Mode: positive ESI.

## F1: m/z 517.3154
237.1120 -- 100 C13H17O4+
209.1171 -- 56 C12H17O3+
293.1755 -- 19 C17H25O4+
461.2530 -- 14 C26H37O7+
517.3172 -- 8 C30H45O7+ (precursor)
181.0498 -- 8 C9H9O4+
314.6595 -- 5
153.0547 -- 4 C8H9O3+
191.1062 -- 3
Result: Likely formula C30H44O7 ([M+H]+, ion C30H45O7+). Retention time: 10.9 min.

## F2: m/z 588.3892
309.2063 -- 100 C18H29O4+
263.1643 -- 76 C16H23O3+
221.1174 -- 54 C13H17O3+
253.1436 -- 42 C14H21O4+
115.0392 -- 9 C5H7O3+
165.0551 -- 9 C9H9O3+
167.1064 -- 7 C10H15O2+
193.1227 -- 5 C12H17O2+
133.1010 -- 4 C10H13+
121.1011 -- 4
277.1801 -- 4
161.0959 -- 4
Result: Likely formula C34H50O7 ([M+NH4]+, ion C34H54NO7+). Retention time: 10.8 min.

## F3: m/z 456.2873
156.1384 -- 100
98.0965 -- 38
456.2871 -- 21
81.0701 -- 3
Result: Low-mass fragments fit 156.1384 C9H18NO+, 98.0965 C6H12N+. Tentative formulas, best first: C24H43NO5P+ 0.48. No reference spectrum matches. Retention time: 10.9 min.

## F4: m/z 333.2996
89.0598 -- 100
151.0966 -- 61 C6H15O4+
133.0860 -- 15
107.0701 -- 4
85.1014 -- 3
Result: [M+H]+ of C19H40O4; a weak lead is 2-[2-(2-tridecoxyethoxy)ethoxy]ethanol, CCCCCCCCCCCCCOCCOCCOCCO or something close to it. Likely class: Organooxygen compounds. Retention time: 10.9 min.
Ranked candidates for C19H40O4 [M+H]+: 2-[2-(2-tridecoxyethoxy)ethoxy]ethanol, CCCCCCCCCCCCCOCCOCCOCCO, p=69% | not listed, p=31%

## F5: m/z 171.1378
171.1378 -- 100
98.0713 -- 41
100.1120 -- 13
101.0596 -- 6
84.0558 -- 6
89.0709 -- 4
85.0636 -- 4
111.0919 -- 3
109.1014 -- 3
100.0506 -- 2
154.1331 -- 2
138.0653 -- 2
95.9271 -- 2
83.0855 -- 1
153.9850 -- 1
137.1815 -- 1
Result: Ion formula probably C10H19O2+. This spectrum alone may not be enough to confirm it. Retention time: 11.0 min.

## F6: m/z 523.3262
455.2792 -- 100 C28H39O5+
437.2690 -- 48 C28H37O4+
473.2901 -- 29 C28H41O6+
427.2846 -- 17 C27H39O4+
383.2218 -- 14
299.2010 -- 13 C20H27O2+
365.2115 -- 12
109.1012 -- 12 C8H13+
419.2579 -- 11 C28H35O3+
83.0493 -- 10 C5H7O+
245.1539 -- 10 C16H21O2+
127.0753 -- 10 C7H11O2+
155.0703 -- 9 C8H11O3+
327.1961 -- 9
401.2317 -- 8
371.2225 -- 7
149.0963 -- 6 C10H13O+
345.2075 -- 6
81.0701 -- 5 C6H9+
423.2525 -- 5 C27H35O4+
405.2408 -- 5
409.2753 -- 5
Result: Likely formula C29H46O8 ([M+H]+, ion C29H47O8+). Retention time: 10.9 min.

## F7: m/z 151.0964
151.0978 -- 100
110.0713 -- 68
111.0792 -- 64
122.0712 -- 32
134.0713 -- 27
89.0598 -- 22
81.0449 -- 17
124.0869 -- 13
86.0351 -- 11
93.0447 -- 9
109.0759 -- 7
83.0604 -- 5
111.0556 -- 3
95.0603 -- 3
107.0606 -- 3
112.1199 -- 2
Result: Ion formula C6H15O4+; adduct and structure open. This scan alone may not settle the call. Some main peaks are unassigned, so the spectrum may be mixed. Retention time: 10.9 min.

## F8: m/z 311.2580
279.2320 -- 100 C18H31O2+
95.0856 -- 59 C7H11+
153.1271 -- 59 C10H17O+
81.0700 -- 52 C6H9+
135.1167 -- 44 C10H15+
109.1014 -- 40 C8H13+
261.2220 -- 36 C18H29O+
107.0858 -- 35 C8H11+
121.1014 -- 34 C9H13+
83.0858 -- 30 C6H11+
93.0699 -- 29 C7H9+
123.1170 -- 24 C9H15+
243.2106 -- 19 C18H27+
233.2269 -- 17 C17H29+
79.0545 -- 16 C6H7+
149.1327 -- 14 C11H17+
97.1011 -- 14 C7H13+
219.2105 -- 12 C16H27+
167.1062 -- 12 C10H15O2+
149.0967 -- 10 C10H13O+
163.1482 -- 10 C12H19+
137.1325 -- 9 C10H17+
Result: Likely the lipid FA 18:2;O methyl ester (C19H34O3, [M+H]+). Retention time: 10.9 min.

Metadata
Source given for the study: Ocean Environmental Samples
Mass spectrometer: Q Exactive
This injection: method: Q Exactive LC-MS
Study: 220420 PlumesBlooms EnvMetabOrbi
Keywords: Ocean
